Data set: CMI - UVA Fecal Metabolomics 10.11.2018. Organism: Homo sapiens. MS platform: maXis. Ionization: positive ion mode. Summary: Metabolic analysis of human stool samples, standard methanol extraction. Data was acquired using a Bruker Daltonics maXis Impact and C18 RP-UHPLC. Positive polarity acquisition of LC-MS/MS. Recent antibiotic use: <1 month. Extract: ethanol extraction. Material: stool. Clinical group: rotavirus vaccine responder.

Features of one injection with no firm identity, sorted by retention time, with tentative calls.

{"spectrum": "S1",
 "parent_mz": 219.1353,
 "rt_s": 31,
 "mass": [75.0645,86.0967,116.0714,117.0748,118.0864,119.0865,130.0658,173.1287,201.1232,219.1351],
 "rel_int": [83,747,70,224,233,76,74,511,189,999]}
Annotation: Ion C9H19N2O4+, likely [M+H]+ of C9H18N2O4; structure open. Estimated probability 0.82.
Annotated peaks: m/z 86.0967 C5H12N+ | m/z 116.0714 C5H10NO2+ | m/z 118.0864 C5H12NO2+ | m/z 130.0658 C9H8N+ (H11NO4 lost) | m/z 173.1287 C8H17N2O2+ (CH2O2 lost) | m/z 219.1351 C9H19N2O4+ (precursor)

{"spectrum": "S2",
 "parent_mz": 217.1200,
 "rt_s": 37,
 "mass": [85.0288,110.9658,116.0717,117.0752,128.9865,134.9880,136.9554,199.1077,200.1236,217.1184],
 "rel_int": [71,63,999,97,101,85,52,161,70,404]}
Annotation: Ion formula probably C9H17N2O4+. Class: Carboxylic acids and derivatives. Estimated probability 0.59.
Annotated peaks: m/z 85.0288 C4H5O2+ | m/z 116.0717 C5H10NO2+ | m/z 217.1184 C9H17N2O4+ (precursor)

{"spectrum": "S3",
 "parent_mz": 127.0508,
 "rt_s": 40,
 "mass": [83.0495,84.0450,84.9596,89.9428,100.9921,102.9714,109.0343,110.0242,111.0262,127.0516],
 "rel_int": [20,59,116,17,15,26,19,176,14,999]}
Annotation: Ion C5H7N2O2+, likely [M+H]+ of C5H6N2O2; structure open. Class: Diazines. This scan alone may not settle the call. Estimated probability 0.89.
Chance of each structure for C5H6N2O2 [M+H]+: 0.31 Thymine, Cc1cnc(O)nc1O | 0.69 not listed
Annotated peaks: m/z 84.0450 C4H6NO+ (HNCO lost) | m/z 110.0242 C5H4NO2+ (NH3 lost) | m/z 127.0516 C5H7N2O2+ (precursor)

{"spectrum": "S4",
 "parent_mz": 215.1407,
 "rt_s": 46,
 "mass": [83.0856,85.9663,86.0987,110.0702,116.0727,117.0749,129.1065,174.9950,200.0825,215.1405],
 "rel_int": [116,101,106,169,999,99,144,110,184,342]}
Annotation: Ion formula probably C10H19N2O3+. This scan alone may not settle the call. Some main peaks are unassigned, so the spectrum may be mixed.

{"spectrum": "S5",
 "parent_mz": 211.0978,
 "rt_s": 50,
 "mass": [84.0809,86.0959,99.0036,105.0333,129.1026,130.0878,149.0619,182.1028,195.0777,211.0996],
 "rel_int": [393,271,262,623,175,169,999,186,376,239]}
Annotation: Small ions: 130.0878 C6H12NO2+. No confident formula. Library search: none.

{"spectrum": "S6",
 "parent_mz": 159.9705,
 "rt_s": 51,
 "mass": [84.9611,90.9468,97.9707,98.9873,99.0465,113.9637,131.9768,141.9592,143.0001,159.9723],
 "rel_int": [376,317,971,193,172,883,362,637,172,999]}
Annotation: Ion formula probably C4H2NO4S+.

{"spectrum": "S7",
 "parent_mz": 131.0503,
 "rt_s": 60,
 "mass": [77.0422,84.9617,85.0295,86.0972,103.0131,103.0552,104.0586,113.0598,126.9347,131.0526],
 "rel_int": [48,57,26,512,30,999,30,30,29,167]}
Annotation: Precursor loses CO to 103.0552. Small ions: 103.0552 C8H7+. No confident formula. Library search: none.

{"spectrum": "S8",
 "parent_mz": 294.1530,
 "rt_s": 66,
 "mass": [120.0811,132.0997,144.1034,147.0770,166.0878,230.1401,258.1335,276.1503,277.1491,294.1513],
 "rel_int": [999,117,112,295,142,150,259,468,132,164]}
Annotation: Precursor loses 2 H2O to 258.1335, C6H10O5 to 132.0997. Small ions: 147.0770 C5H11N2O3+, 120.0811 C8H10N+. No confident formula. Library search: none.

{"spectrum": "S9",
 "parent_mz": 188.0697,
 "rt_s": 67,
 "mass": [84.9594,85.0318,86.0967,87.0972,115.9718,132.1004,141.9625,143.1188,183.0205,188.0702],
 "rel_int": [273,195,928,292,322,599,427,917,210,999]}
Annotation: Ion formula probably C9H11NNaO2+. This ion alone may not settle the call. Some main peaks are unassigned, so the spectrum may be mixed.

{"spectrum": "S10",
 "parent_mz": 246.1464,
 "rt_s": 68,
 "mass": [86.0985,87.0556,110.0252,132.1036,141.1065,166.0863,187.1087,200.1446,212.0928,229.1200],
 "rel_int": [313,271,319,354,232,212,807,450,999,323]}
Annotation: Ion C10H20N3O4+, likely [M+H]+ of C10H19N3O4; structure open. Class: Carboxylic acids and derivatives. Estimated probability 1.00.
Chance of each structure for C10H19N3O4 [M+H]+: 0.33 Asn-Leu, CC(C)CC(NC(=O)C(N)CC(N)=O)C(=O)O | 0.10 Asparaginyl-Isoleucine, CCC(C)C(NC(=O)C(N)CC(N)=O)C(=O)O | 0.57 not listed
Annotated peaks: m/z 87.0556 C3H7N2O+ | m/z 110.0252 C5H4NO2+ | m/z 132.1036 C6H14NO2+ | m/z 187.1087 C8H15N2O3+ (C2H5NO lost) | m/z 229.1200 C10H17N2O4+ (NH3 lost)

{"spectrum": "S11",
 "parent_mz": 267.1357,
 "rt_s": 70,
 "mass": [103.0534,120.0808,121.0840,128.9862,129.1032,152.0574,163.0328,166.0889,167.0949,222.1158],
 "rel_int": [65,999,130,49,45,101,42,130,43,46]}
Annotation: Ion formula probably C13H19N2O4+. Estimated probability 0.61.
Annotated peaks: m/z 120.0808 C8H10N+ | m/z 129.1032 C6H13N2O+ | m/z 222.1158 C12H16NO3+ (CH3NO lost)

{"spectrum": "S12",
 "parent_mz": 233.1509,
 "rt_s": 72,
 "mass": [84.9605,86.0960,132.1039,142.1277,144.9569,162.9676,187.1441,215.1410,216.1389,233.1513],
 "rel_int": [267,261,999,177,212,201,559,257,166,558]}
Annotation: Ion C10H21N2O4+, likely [M+H]+ of C10H20N2O4; structure open.

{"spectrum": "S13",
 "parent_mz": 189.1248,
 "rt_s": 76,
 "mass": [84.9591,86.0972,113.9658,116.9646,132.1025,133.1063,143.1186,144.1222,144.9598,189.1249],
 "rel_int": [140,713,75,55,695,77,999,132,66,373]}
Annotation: Ion C8H17N2O3+, likely [M+H]+ of C8H16N2O3; structure open. Class: Carboxylic acids and derivatives. This scan alone may not settle the call. Estimated probability 0.93.
Chance of each structure for C8H16N2O3 [M+H]+: 0.23 Gly-Leu, CC(C)CC(NC(=O)CN)C(=O)O | 0.07 Gly-Ile, CCC(C)C(NC(=O)CN)C(=O)O | 0.70 not listed
Annotated peaks: m/z 86.0972 C5H12N+ | m/z 132.1025 C6H14NO2+ (C2H3NO lost) | m/z 143.1186 C7H15N2O+ (CH2O2 lost) | m/z 189.1249 C8H17N2O3+ (precursor)

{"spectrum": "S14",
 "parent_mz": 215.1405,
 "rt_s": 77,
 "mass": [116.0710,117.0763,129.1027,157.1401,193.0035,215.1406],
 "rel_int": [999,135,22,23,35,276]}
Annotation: Ion C10H19N2O3+, likely [M+H]+ of C10H18N2O3; structure open. Class: Carboxylic acids and derivatives. Estimated probability 0.90.
Chance of each structure for C10H18N2O3 [M+H]+: 0.14 Valylproline, CC(C)C(N)C(=O)N1CCCC1C(=O)O | 0.86 not listed
Annotated peaks: m/z 116.0710 C5H10NO2+ (C5H9NO lost) | m/z 215.1406 C10H19N2O3+ (precursor)

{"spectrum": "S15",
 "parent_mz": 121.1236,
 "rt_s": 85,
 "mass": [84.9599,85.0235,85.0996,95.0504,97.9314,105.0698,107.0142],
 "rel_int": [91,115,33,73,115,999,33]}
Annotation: Ion formula probably C6H17O2+. This ion alone may not settle the call. Some main peaks are unassigned, so the spectrum may be mixed.

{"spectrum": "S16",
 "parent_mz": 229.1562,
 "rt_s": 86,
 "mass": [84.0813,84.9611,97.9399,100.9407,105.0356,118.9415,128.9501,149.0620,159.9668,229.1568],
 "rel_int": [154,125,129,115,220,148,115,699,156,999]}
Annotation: Small ions: 84.0813 C5H10N+. No confident formula. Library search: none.

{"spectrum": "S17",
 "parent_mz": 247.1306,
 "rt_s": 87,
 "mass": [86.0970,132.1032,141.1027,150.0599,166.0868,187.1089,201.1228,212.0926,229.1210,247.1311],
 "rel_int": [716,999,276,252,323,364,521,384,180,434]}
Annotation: [M+H]+ of C10H18N2O5; a weak lead is aspartylleucine, CC(C)CC(NC(=O)C(N)CC(=O)O)C(=O)O or something close to it. Class: Carboxylic acids and derivatives. Estimated probability 0.59.
Chance of each structure for C10H18N2O5 [M+H]+: 0.59 aspartylleucine, CC(C)CC(NC(=O)C(N)CC(=O)O)C(=O)O | 0.11 Asp-Ile, CCC(C)C(NC(=O)C(N)CC(=O)O)C(=O)O | 0.30 not listed
Annotated peaks: m/z 86.0970 C5H12N+ | m/z 132.1032 C6H14NO2+ | m/z 141.1027 C7H13N2O+ | m/z 166.0868 C9H12NO2+ (CH7NO3 lost) | m/z 187.1089 C8H15N2O3+ (C2H4O2 lost) | m/z 212.0926 C10H14NO4+ (H2O + NH3 lost) | m/z 229.1210 C10H17N2O4+ (H2O lost) | m/z 247.1311 C10H19N2O5+ (precursor)

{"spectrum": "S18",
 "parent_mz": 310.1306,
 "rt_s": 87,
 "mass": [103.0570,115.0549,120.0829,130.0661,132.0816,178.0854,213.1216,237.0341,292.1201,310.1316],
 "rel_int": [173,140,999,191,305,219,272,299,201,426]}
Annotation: Ion formula probably C15H20NO6+. Estimated probability 0.61.
Annotated peaks: m/z 115.0549 C9H7+ | m/z 120.0829 C8H10N+ | m/z 130.0661 C9H8N+ | m/z 132.0816 C9H10N+ | m/z 292.1201 C15H18NO5+ (H2O lost) | m/z 310.1316 C15H20NO6+ (precursor)

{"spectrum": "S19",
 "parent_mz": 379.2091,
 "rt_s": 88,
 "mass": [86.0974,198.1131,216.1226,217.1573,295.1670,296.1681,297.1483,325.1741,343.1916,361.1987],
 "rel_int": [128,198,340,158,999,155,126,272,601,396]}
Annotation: Ion formula probably C16H31N2O8+. Estimated probability 0.65.
Annotated peaks: m/z 86.0974 C5H12N+ | m/z 198.1131 C10H16NO3+ | m/z 217.1573 C10H21N2O3+ | m/z 295.1670 C15H23N2O4+ (CH8O4 lost) | m/z 297.1483 C14H21N2O5+ (C2H10O3 lost) | m/z 361.1987 C16H29N2O7+ (H2O lost)

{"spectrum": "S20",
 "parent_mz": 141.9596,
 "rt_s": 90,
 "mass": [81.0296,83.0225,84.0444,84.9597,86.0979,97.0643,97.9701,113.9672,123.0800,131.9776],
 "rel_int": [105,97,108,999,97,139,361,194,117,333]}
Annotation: Reads as inorganic or metal-containing ion. Estimated probability 0.80.

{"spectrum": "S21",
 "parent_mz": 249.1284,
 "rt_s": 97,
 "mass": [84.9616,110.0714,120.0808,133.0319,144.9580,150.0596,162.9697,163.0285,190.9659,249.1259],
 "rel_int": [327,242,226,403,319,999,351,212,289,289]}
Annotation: No confident formula. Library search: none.

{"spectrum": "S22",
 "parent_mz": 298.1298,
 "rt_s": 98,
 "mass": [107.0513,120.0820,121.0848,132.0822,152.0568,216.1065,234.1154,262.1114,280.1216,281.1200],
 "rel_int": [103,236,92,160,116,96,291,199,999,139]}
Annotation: Ion formula probably C14H20NO6+. Estimated probability 0.77.
Annotated peaks: m/z 120.0820 C8H10N+ | m/z 132.0822 C9H10N+ | m/z 152.0568 C4H10NO5+ | m/z 234.1154 C13H16NO3+ (CH2O2 + H2O lost) | m/z 280.1216 C14H18NO5+ (H2O lost)

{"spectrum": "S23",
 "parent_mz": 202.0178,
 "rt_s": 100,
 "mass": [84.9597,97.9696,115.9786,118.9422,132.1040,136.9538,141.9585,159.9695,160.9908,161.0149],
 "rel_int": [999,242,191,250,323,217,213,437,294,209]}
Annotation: No confident formula. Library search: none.

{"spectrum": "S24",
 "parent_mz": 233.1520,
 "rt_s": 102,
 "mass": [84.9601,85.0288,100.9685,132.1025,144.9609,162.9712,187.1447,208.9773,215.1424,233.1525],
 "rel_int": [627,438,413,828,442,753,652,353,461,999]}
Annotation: Composition C10H21N2O4+; not identified further. This scan alone may not settle the call.

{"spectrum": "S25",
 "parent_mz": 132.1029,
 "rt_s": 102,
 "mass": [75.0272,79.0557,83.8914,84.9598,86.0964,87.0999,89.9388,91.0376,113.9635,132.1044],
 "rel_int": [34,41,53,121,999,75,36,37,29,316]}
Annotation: Ion C6H14NO2+, likely [M+H]+ of C6H13NO2; structure open. Class: Carboxylic acids and derivatives. This scan alone may not settle the call. Estimated probability 0.86.
Chance of each structure for C6H13NO2 [M+H]+: 0.25 Isoleucine, CCC(C)C(N)C(=O)O | 0.03 Leucine, CC(C)CC(N)C(=O)O | 0.72 not listed
Annotated peaks: m/z 79.0557 C6H7+ (2 H2O + NH3 lost) | m/z 86.0964 C5H12N+ (CH2O2 lost) | m/z 132.1044 C6H14NO2+ (precursor)

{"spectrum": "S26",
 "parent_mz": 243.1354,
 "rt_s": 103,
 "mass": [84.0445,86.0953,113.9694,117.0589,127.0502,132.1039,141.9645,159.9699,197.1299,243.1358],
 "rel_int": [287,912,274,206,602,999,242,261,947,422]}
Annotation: Ion C11H19N2O4+, likely [M+H]+ of C11H18N2O4; structure open. Class: Carboxylic acids and derivatives. Estimated probability 0.72.
Chance of each structure for C11H18N2O4 [M+H]+: 0.20 Pyroglutamylleucine, CC(C)CC(NC(=O)C1CCC(=O)N1)C(=O)O | 0.08 PyroglutamylIsoleucine, CCC(C)C(NC(=O)C1CCC(=O)N1)C(=O)O | 0.72 not listed
Annotated peaks: m/z 84.0445 C4H6NO+ | m/z 117.0589 C8H7N+• | m/z 127.0502 C5H7N2O2+ | m/z 132.1039 C6H14NO2+ | m/z 197.1299 C10H17N2O2+ (CH2O2 lost) | m/z 243.1358 C11H19N2O4+ (precursor)

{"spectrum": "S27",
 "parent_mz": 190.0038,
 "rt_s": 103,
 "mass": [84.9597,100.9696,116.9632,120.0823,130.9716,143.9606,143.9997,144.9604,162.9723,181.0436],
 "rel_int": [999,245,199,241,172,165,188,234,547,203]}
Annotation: Reads as inorganic or metal-containing ion. This scan alone may not settle the call. Estimated probability 0.77.

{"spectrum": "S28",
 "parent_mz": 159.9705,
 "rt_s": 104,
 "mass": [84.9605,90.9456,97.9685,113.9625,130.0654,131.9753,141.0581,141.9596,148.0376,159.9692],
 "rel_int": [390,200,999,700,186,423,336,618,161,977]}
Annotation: Precursor loses H2O to 141.9596, CO to 131.9753. No confident formula. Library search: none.

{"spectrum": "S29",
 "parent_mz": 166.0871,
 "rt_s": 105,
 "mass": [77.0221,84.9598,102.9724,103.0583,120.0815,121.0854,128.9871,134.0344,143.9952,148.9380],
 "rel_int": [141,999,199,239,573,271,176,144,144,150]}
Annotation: Ion C9H12NO2+, likely [M+H]+ of C9H11NO2; structure open. Some main peaks are unassigned, so the spectrum may be mixed.

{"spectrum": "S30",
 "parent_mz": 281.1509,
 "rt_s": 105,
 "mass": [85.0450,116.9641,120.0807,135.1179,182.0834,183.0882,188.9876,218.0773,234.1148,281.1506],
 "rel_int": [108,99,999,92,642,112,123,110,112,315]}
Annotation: Ion C14H21N2O4+, likely [M+H]+ of C14H20N2O4; structure open. This scan alone may not settle the call. Estimated probability 0.77.
Chance of each structure for C14H20N2O4 [M+H]+: 0.11 Val-Tyr, CC(C)C(N)C(=O)NC(Cc1ccc(O)cc1)C(=O)O | 0.08 2-(5-aminopentanoylamino)-3-(4-hydroxyphenyl)propanoic acid, NCCCCC(=O)NC(Cc1ccc(O)cc1)C(=O)O | 0.04 CCCC(N)C(=O)NC(Cc1ccc(O)cc1)C(=O)O | 0.04 CCNCCC(=O)NC(Cc1ccc(O)cc1)C(=O)O | 0.73 not listed
Annotated peaks: m/z 120.0807 C8H10N+ | m/z 135.1179 C10H15+ | m/z 182.0834 C9H12NO3+ (C5H9NO lost) | m/z 234.1148 C13H16NO3+ (CH5NO lost) | m/z 281.1506 C14H21N2O4+ (precursor)

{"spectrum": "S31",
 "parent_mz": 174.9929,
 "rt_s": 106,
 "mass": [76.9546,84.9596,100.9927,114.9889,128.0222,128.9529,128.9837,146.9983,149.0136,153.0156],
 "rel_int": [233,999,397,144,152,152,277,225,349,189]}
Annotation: Precursor loses CO to 146.9983, C2H2O3 to 100.9927. No confident formula. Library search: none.

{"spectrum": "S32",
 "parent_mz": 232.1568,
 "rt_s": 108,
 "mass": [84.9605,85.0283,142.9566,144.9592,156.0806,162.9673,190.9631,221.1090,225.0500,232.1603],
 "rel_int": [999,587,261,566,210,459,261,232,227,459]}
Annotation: Composition C11H22NO4+; not identified further. This scan alone may not settle the call. Some main peaks are unassigned, so the spectrum may be mixed.

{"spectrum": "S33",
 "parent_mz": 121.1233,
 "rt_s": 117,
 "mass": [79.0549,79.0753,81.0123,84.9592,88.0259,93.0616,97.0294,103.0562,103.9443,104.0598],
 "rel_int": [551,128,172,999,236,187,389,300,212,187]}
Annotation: Ion formula probably C6H17O2+. This ion alone may not settle the call.

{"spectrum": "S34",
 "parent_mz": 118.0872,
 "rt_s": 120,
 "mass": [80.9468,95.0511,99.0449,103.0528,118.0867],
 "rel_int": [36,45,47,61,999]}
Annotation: Ion formula probably C5H12NO2+.
